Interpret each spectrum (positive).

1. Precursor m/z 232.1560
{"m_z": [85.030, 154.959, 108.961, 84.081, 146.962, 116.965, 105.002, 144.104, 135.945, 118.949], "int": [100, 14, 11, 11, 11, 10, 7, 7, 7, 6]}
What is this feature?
Best ion formula, uncertain: C11H22NO4+. Much of the strong signal is not assigned to this ion. Observed at 1.8 min.

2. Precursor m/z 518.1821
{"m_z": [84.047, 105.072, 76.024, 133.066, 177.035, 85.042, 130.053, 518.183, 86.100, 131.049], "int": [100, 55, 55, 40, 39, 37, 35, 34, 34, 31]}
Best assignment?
C21H32N3O10S+; most likely C21H31N3O10S as [M+H]+. No structure assigned. (p = 0.81). Observed at 2.5 min.
Fragment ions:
- m/z 105.072 C5H13S+
- m/z 131.049 C9H7O+
- m/z 133.066 C9H9O+
- m/z 518.183 C21H32N3O10S+ (precursor)

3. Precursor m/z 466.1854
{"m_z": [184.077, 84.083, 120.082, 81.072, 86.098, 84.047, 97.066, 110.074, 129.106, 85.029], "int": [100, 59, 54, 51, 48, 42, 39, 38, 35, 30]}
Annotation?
By mass alone: 120.082 C8H10N+, 85.029 C4H5O2+. Observed at 2.4 min.

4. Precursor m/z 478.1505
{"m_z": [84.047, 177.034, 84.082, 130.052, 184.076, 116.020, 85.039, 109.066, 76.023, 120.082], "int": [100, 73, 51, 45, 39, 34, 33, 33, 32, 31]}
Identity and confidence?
By mass alone: 120.082 C8H10N+, 85.039 C3H5N2O+, 84.082 C5H10N+. Observed at 2.4 min.

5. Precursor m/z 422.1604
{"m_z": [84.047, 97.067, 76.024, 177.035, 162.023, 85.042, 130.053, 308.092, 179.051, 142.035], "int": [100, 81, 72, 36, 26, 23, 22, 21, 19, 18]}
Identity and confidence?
C16H28N3O8S+; most likely C16H27N3O8S as [M+H]+. No structure assigned. Much of the strong signal is not assigned to this ion. Observed at 2.2 min.

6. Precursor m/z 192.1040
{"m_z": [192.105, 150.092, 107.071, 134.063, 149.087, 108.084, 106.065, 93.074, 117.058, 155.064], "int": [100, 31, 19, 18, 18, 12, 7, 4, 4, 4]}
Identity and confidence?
Not annotated. Observed at 2.5 min.

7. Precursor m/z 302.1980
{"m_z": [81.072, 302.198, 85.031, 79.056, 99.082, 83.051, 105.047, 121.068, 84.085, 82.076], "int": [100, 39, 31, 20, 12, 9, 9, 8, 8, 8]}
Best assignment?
Ion formula C15H28NO5+; adduct and structure open. This scan alone may not settle the call. Much of the strong signal is not assigned to this ion. Observed at 2.4 min.

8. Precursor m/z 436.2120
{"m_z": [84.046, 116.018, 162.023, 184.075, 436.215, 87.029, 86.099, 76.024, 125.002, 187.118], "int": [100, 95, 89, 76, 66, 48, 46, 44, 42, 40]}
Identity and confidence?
Unknown. Observed at 2.5 min.

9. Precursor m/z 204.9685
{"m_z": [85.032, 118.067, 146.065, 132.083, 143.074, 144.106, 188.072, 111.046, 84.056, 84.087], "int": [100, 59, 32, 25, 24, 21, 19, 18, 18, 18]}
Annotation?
Unknown. Observed at 2.2 min.

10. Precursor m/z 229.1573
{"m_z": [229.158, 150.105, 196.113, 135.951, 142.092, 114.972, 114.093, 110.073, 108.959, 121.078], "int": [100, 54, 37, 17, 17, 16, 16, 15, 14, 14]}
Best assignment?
By mass alone: 114.093 C6H12NO+. Observed at 2.3 min.

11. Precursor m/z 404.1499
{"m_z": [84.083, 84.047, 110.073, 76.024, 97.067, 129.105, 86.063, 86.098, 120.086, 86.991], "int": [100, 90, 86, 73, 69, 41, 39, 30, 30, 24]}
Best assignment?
Best ion formula, uncertain: C16H26N3O7S+. This ion alone may not settle the call. Much of the strong signal is not assigned to this ion. Observed at 2.3 min.

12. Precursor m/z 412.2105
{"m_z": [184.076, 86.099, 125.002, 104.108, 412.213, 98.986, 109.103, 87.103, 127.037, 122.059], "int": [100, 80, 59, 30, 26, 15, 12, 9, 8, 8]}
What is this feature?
A weak lead: LPC 9:1;O, C17H34NO8P, [M+H]+. (p = 0.86). Observed at 2.5 min.
Fragment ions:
- m/z 104.108 C5H14NO+
- m/z 109.103 C8H13+
- m/z 122.059 C7H8NO+
- m/z 184.076 C12H10NO+
- m/z 412.213 C17H35NO8P+ (precursor)

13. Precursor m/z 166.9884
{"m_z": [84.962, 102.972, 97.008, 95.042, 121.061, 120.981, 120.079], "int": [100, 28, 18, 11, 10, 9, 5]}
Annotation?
Reads as inorganic or metal-containing ion. (p = 0.80). Observed at 2.2 min.

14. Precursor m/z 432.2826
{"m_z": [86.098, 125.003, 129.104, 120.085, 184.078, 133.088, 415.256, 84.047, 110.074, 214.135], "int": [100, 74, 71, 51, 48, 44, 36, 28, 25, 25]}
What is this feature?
Precursor loses NH3 to 415.256. By mass alone: 129.104 C6H13N2O+, 86.098 C5H12N+. Observed at 2.4 min.

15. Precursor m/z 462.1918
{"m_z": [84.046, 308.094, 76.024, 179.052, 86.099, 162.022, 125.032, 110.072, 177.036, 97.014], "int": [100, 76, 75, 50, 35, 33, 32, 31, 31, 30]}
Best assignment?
Best ion formula, uncertain: C19H32N3O8S+. (p = 0.76). Observed at 2.4 min.
Fragment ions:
- m/z 97.014 CH5O5+
- m/z 162.022 C5H8NO3S+
- m/z 177.036 C10H9OS+
- m/z 179.052 C10H11OS+
- m/z 308.094 C10H18N3O6S+

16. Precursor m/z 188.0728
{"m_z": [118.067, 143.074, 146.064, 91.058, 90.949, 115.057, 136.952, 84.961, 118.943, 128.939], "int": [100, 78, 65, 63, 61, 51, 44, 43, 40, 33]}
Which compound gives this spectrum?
Ion formula C11H10NO2+; adduct and structure open. This scan alone may not settle the call. Much of the strong signal is not assigned to this ion. Observed at 1.7 min.

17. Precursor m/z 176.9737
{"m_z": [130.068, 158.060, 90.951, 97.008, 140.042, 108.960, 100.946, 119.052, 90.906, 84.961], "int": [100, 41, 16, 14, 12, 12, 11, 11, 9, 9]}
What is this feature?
Precursor loses HPO3 to 97.008. Observed at 1.8 min.

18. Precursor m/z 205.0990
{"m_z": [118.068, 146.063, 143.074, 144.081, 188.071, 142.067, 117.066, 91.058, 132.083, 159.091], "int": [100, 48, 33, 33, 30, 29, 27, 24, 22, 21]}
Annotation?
Ion formula C11H13N2O2+; adduct and structure open. This scan alone may not settle the call. Much of the strong signal is not assigned to this ion. Observed at 1.7 min.

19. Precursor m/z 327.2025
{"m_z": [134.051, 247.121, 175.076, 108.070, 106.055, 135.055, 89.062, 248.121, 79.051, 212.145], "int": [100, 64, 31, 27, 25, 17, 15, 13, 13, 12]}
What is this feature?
Best ion formula, uncertain: C14H31O8+. This ion alone may not settle the call. Much of the strong signal is not assigned to this ion. Observed at 2.4 min.

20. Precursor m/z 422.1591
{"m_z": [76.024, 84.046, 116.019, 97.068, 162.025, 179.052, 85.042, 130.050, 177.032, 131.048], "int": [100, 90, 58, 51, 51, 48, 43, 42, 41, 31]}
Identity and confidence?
C16H28N3O8S+; most likely C16H27N3O8S as [M+H]+. No structure assigned. This scan alone may not settle the call. (p = 0.72). Observed at 1.8 min.
Fragment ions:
- m/z 130.050 C5H8NO3+
- m/z 179.052 C10H11OS+

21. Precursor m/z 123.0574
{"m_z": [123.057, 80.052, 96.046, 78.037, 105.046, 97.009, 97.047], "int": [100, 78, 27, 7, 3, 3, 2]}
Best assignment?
Precursor loses HCN to 96.046, HNCO to 80.052. By mass alone: 96.046 C5H6NO+. Observed at 2.2 min.

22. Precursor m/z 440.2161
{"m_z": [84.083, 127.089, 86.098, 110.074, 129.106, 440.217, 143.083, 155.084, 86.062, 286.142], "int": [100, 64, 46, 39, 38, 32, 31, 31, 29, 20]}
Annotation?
Ion formula C19H30N5O7+; adduct and structure open. Observed at 2.3 min.

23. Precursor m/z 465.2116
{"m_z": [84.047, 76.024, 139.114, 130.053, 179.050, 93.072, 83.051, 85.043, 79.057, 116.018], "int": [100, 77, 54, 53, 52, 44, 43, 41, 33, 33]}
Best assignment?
Best ion formula, uncertain: C19H34N3O8S+. What was isolated is the M+1 isotope of that ion. Observed at 2.5 min.

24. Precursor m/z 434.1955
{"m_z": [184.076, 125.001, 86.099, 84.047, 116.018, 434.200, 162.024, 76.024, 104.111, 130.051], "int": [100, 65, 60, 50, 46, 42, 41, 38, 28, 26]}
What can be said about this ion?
Not annotated. Observed at 2.5 min.

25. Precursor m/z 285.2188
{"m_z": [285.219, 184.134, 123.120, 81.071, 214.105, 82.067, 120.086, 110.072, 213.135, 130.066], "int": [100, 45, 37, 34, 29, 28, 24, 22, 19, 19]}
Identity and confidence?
By mass alone: 82.067 C5H8N+, 81.071 C6H9+. Observed at 2.3 min.

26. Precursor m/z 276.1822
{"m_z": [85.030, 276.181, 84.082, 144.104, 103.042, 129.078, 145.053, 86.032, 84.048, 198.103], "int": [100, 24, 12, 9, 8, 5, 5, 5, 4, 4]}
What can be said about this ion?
Ion formula C13H26NO5+; adduct and structure open. This scan alone may not settle the call. Much of the strong signal is not assigned to this ion. Observed at 2.3 min.

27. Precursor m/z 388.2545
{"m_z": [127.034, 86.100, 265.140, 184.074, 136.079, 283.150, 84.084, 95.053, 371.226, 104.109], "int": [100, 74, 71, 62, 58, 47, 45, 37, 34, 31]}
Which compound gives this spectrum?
Precursor loses NH3 to 371.226. Observed at 2.4 min.

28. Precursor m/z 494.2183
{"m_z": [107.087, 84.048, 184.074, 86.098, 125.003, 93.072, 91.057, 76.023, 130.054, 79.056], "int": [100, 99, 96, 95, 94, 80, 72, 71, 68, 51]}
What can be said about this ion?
By mass alone: 107.087 C8H11+, 86.098 C5H12N+. Observed at 2.5 min.

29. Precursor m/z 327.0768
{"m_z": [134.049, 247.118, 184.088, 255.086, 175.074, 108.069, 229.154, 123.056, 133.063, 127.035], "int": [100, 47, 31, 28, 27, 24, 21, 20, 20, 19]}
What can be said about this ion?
Precursor loses SO3 to 247.118. Formula candidates: C12H15N4O5S+ (86% of fragment height). Observed at 2.4 min.

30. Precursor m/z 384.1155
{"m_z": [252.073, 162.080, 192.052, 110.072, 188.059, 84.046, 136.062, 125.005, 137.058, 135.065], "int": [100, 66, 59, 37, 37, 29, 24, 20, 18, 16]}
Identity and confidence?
Likely S-N6-succinyladenosine, O=C(O)CC(Nc1ncnc2c1ncn2C1OC(CO)C(O)C1O)C(=O)O (C14H17N5O8, [M+H]+). (p = 0.80). Observed at 2.2 min.
Fragment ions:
- m/z 84.046 C4H6NO+
- m/z 110.072 C5H8N3+
- m/z 136.062 C5H6N5+ protonated adenine
- m/z 252.073 C9H10N5O4+
Possible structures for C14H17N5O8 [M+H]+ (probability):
- 80% S-N6-succinyladenosine, O=C(O)CC(Nc1ncnc2c1ncn2C1OC(CO)C(O)C1O)C(=O)O
- 20% not listed

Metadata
Source: Mus musculus
Mass spectrometer: maXis
Material: heart tissue
Health: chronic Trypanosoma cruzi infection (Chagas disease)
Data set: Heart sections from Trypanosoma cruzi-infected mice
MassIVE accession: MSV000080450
